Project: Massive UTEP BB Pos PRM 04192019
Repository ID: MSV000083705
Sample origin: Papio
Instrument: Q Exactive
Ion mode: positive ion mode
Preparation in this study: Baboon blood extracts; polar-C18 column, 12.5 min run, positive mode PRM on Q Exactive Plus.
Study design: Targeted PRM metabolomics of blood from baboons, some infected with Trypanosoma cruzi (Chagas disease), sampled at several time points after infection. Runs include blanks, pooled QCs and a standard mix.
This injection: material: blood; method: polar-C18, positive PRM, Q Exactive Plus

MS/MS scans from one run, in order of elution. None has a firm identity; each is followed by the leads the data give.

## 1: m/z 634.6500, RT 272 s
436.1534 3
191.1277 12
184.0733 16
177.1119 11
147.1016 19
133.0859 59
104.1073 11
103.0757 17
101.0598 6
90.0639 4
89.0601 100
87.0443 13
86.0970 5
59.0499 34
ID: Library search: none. Formula: undetermined. Fragments with one fitting formula: 104.1073 C5H14NO+, 89.0601 C4H9O2+, 87.0443 C4H7O2+, 86.0970 C5H12N+, 59.0499 C3H7O+. Commonly read as 89.0601 (polyethylene glycol unit), though other structures fit.

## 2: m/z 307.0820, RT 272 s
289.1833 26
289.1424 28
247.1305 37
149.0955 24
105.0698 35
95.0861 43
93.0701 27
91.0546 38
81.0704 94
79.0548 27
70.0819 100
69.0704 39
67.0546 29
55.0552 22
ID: Ion formula probably C16H11N4O3+. This spectrum alone may not be enough to confirm it.

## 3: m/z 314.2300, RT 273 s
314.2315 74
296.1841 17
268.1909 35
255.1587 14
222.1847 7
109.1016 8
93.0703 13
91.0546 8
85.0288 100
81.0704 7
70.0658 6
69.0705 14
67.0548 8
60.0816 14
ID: Ion formula probably C17H32NO4+. Confidence 0.76.
Annotated peaks: 60.0816 = C3H10N+; 67.0548 = C5H7+; 69.0705 = C5H9+; 70.0658 = C4H8N+; 81.0704 = C6H9+; 85.0288 = C4H5O2+; 91.0546 = C7H7+; 93.0703 = C7H9+; 109.1016 = C8H13+; 222.1847 = C14H24NO+ loss of C3H8O3; 255.1587 = C14H23O4+ loss of C3H9N; 268.1909 = C15H26NO3+ loss of C2H6O; 314.2315 = C17H32NO4+ (precursor)

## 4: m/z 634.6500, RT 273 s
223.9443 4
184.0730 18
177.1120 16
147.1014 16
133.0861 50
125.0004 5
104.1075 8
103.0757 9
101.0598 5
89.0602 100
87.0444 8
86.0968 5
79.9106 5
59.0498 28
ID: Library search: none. Formula: undetermined. Fragments with one fitting formula: 104.1075 C5H14NO+, 89.0602 C4H9O2+, 87.0444 C4H7O2+, 86.0968 C5H12N+, 59.0498 C3H7O+. Commonly read as 89.0602 (polyethylene glycol unit), though other structures fit.

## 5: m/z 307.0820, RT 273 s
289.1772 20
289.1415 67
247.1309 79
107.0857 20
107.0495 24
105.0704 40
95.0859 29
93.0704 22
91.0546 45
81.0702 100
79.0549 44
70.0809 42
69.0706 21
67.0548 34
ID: Ion formula probably C16H11N4O3+. This spectrum alone may not be enough to confirm it.

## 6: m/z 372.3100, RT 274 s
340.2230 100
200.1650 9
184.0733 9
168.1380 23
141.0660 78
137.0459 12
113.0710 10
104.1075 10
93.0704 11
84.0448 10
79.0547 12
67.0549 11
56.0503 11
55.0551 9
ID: Ion formula probably C21H42NO4+. A better scan would help confirm this.

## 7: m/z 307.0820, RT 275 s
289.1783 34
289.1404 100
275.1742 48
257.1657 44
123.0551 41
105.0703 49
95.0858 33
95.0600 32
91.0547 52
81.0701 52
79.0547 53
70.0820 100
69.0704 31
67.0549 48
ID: Ion formula probably C16H11N4O3+. This spectrum alone may not be enough to confirm it.

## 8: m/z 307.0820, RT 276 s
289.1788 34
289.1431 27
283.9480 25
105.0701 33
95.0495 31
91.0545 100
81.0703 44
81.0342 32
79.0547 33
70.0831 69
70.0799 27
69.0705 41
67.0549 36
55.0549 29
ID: Ion formula probably C15H15O7+. Confidence 0.51.
Annotated peaks: 55.0549 = C4H7+; 67.0549 = C5H7+; 69.0705 = C5H9+; 79.0547 = C6H7+; 81.0342 = C5H5O+; 81.0703 = C6H9+; 91.0545 = C7H7+; 95.0495 = C6H7O+; 105.0701 = C8H9+

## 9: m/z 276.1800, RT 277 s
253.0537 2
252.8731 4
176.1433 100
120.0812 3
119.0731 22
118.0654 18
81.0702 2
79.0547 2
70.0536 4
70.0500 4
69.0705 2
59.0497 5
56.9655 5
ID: Ion formula probably C13H26NO5+. A better scan would help confirm this. Confidence 0.81.
Annotated peaks: 59.0497 = C3H7O+; 118.0654 = C8H8N+ loss of C5H18O5; 176.1433 = C12H18N+ loss of CH8O5

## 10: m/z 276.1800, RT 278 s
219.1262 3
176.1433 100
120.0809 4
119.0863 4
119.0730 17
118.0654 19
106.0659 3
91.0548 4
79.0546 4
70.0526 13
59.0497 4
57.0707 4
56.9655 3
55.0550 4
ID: Ion formula probably C13H26NO5+. A better scan would help confirm this. Confidence 0.83.
Annotated peaks: 57.0707 = C4H9+; 59.0497 = C3H7O+; 91.0548 = C7H7+ loss of C6H19NO5; 118.0654 = C8H8N+ loss of C5H18O5; 120.0809 = C8H10N+ loss of C5H16O5; 176.1433 = C12H18N+ loss of CH8O5

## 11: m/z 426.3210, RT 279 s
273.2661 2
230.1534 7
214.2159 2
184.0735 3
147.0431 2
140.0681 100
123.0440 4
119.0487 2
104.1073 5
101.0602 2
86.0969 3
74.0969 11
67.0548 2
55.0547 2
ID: Ion formula probably C24H44NO5+. A better scan would help confirm this. Some main peaks are unassigned, so the spectrum may be mixed.

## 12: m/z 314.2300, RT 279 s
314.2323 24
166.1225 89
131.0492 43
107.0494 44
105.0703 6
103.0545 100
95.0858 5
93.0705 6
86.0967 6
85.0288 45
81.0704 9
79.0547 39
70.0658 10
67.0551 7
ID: Ion formula probably C17H32NO4+. A better scan would help confirm this. Confidence 0.72.
Annotated peaks: 67.0551 = C5H7+; 70.0658 = C4H8N+; 79.0547 = C6H7+; 81.0704 = C6H9+; 85.0288 = C4H5O2+; 86.0967 = C5H12N+; 93.0705 = C7H9+; 95.0858 = C7H11+; 103.0545 = C8H7+; 105.0703 = C8H9+; 107.0494 = C7H7O+; 131.0492 = C9H7O+ loss of C8H25NO3; 166.1225 = C10H16NO+ loss of C7H16O3; 314.2323 = C17H32NO4+ (precursor)

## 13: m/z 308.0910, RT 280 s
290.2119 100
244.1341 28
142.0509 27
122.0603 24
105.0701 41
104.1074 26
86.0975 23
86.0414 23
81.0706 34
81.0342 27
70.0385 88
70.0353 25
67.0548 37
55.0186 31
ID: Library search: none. Formula: undetermined. Fragments with one fitting formula: 105.0701 C8H9+, 104.1074 C5H14NO+, 86.0975 C5H12N+, 81.0706 C6H9+, 67.0548 C5H7+, 55.0186 C3H3O+. Commonly read as 104.1074 (choline), 86.0975 (leucine or isoleucine immonium), though other structures fit.

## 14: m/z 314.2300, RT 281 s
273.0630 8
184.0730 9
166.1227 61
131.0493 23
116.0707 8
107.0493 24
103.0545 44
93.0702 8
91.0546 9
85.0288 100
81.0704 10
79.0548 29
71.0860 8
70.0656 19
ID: Ion formula probably C17H32NO4+. A better scan would help confirm this. Confidence 0.76.
Annotated peaks: 70.0656 = C4H8N+; 71.0860 = C5H11+; 79.0548 = C6H7+; 81.0704 = C6H9+; 85.0288 = C4H5O2+; 91.0546 = C7H7+; 93.0702 = C7H9+; 103.0545 = C8H7+; 107.0493 = C7H7O+; 116.0707 = C5H10NO2+ loss of C12H22O2; 131.0493 = C9H7O+ loss of C8H25NO3; 166.1227 = C10H16NO+ loss of C7H16O3

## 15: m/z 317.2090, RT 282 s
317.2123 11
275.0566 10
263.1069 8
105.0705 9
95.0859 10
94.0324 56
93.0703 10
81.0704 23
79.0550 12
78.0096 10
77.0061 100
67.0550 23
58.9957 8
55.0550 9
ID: Ion formula C20H29O3+; adduct and structure open. A better scan would help confirm this. Some main peaks are unassigned, so the spectrum may be mixed.

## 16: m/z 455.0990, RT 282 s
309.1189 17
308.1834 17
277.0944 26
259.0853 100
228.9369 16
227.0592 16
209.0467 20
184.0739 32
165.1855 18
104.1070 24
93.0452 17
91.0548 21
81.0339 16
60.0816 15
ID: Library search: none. Formula: undetermined. Fragments with one fitting formula: 104.1070 C5H14NO+, 91.0548 C7H7+, 60.0816 C3H10N+. Commonly read as 104.1070 (choline), 91.0548 (benzyl or tropylium), though other structures fit.

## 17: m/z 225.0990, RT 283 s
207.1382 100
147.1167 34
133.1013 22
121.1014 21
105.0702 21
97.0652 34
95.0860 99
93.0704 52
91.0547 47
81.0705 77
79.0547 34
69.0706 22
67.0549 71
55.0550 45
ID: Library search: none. Formula: undetermined. Fragments with one fitting formula: 121.1014 C9H13+, 105.0702 C8H9+, 95.0860 C7H11+, 93.0704 C7H9+, 91.0547 C7H7+, 81.0705 C6H9+, 79.0547 C6H7+, 69.0706 C5H9+, 67.0549 C5H7+, 55.0550 C4H7+. Commonly read as 91.0547 (benzyl or tropylium), though other structures fit.

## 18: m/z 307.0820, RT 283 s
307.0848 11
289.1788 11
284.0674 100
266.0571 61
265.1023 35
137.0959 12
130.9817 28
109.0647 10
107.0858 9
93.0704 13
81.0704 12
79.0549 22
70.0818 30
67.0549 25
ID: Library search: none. Formula: undetermined. Fragments with one fitting formula: 107.0858 C8H11+, 93.0704 C7H9+, 81.0704 C6H9+, 79.0549 C6H7+, 67.0549 C5H7+.

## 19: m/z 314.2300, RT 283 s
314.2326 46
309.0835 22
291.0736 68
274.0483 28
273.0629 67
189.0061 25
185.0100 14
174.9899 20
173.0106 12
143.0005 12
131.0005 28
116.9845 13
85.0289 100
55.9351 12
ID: Ion formula probably C17H32NO4+. Some main peaks are unassigned, so the spectrum may be mixed.

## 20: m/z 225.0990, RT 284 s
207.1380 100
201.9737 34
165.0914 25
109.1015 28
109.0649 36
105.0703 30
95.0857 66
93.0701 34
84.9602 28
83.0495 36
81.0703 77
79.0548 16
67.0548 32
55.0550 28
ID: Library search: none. Formula: undetermined. Fragments with one fitting formula: 109.1015 C8H13+, 105.0703 C8H9+, 95.0857 C7H11+, 93.0701 C7H9+, 81.0703 C6H9+, 79.0548 C6H7+, 67.0548 C5H7+, 55.0550 C4H7+.

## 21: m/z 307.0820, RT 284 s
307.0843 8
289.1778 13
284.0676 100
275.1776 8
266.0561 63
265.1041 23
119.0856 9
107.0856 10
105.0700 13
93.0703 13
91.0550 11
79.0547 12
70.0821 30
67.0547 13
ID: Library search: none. Formula: undetermined. Fragments with one fitting formula: 107.0856 C8H11+, 105.0700 C8H9+, 93.0703 C7H9+, 91.0550 C7H7+, 79.0547 C6H7+, 67.0547 C5H7+.

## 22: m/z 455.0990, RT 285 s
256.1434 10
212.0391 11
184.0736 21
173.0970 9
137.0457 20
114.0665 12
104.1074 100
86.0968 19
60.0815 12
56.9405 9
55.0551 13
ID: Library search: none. Formula: undetermined. Fragments with one fitting formula: 104.1074 C5H14NO+, 86.0968 C5H12N+, 60.0815 C3H10N+, 55.0551 C4H7+. Commonly read as 104.1074 (choline), though other structures fit.

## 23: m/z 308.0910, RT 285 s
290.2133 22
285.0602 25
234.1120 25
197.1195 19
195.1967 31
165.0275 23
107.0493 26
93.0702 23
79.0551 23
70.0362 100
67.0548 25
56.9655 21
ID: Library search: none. Formula: undetermined. Fragments with one fitting formula: 93.0702 C7H9+, 79.0551 C6H7+, 67.0548 C5H7+.

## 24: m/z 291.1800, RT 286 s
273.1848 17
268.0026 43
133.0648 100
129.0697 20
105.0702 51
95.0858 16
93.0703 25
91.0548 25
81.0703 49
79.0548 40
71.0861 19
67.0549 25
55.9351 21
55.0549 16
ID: C14H27O6+; most likely C14H26O6 as [M+H]+. No structure assigned. A better scan would help confirm this. Confidence 0.91.
Annotated peaks: 55.0549 = C4H7+; 67.0549 = C5H7+; 71.0861 = C5H11+; 79.0548 = C6H7+; 81.0703 = C6H9+; 91.0548 = C7H7+; 93.0703 = C7H9+ loss of C7H18O6; 95.0858 = C7H11+ loss of C7H16O6; 105.0702 = C8H9+ loss of C6H18O6; 129.0697 = C10H9+ loss of C4H18O6; 133.0648 = C9H9O+ loss of C5H18O5
Structure candidates for C14H26O6 [M+H]+, most likely first: 6-[2-(2-butoxyethoxy)ethoxy]-6-oxohexanoic acid, CCCCOCCOCCOC(=O)CCCCC(=O)O 42%; not listed 58%

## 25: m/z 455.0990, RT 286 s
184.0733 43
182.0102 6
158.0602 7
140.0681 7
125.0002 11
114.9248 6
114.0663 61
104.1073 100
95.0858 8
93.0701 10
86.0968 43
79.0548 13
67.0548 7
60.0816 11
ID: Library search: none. Formula candidates: C17H20N4O9P+ (score 0.10, explains 83%). Fragments with one fitting formula: 104.1073 C5H14NO+, 95.0858 C7H11+, 93.0701 C7H9+, 86.0968 C5H12N+, 79.0548 C6H7+, 67.0548 C5H7+, 60.0816 C3H10N+. Commonly read as 104.1073 (choline), though other structures fit.

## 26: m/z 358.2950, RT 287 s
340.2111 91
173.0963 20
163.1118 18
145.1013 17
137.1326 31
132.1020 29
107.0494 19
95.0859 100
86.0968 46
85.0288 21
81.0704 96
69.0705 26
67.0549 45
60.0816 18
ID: Ion formula C20H40NO4+; adduct and structure open. A better scan would help confirm this. Confidence 0.92.
Annotated peaks: 60.0816 = C3H10N+; 67.0549 = C5H7+; 69.0705 = C5H9+; 81.0704 = C6H9+; 85.0288 = C4H5O2+; 86.0968 = C5H12N+; 95.0859 = C7H11+; 107.0494 = C7H7O+; 132.1020 = C6H14NO2+; 137.1326 = C10H17+; 145.1013 = C11H13+; 163.1118 = C11H15O+ loss of C9H25NO3; 173.0963 = C12H13O+ loss of C8H27NO3

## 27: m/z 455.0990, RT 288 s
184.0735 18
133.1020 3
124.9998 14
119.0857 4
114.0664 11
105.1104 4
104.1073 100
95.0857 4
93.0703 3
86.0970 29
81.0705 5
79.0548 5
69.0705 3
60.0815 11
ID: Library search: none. Formula: undetermined. Fragments with one fitting formula: 104.1073 C5H14NO+, 86.0970 C5H12N+, 60.0815 C3H10N+. Commonly read as 104.1073 (choline), though other structures fit.

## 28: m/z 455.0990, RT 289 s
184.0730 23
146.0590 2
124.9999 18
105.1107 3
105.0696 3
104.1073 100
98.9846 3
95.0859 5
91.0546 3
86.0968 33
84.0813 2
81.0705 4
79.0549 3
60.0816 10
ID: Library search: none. Formula: undetermined. Fragments with one fitting formula: 104.1073 C5H14NO+, 86.0968 C5H12N+, 60.0816 C3H10N+. Commonly read as 104.1073 (choline), though other structures fit.

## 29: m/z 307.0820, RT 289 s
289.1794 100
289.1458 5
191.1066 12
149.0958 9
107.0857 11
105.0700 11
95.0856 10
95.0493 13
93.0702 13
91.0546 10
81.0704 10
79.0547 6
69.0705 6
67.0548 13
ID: Ion formula probably C15H15O7+. This spectrum alone may not be enough to confirm it.
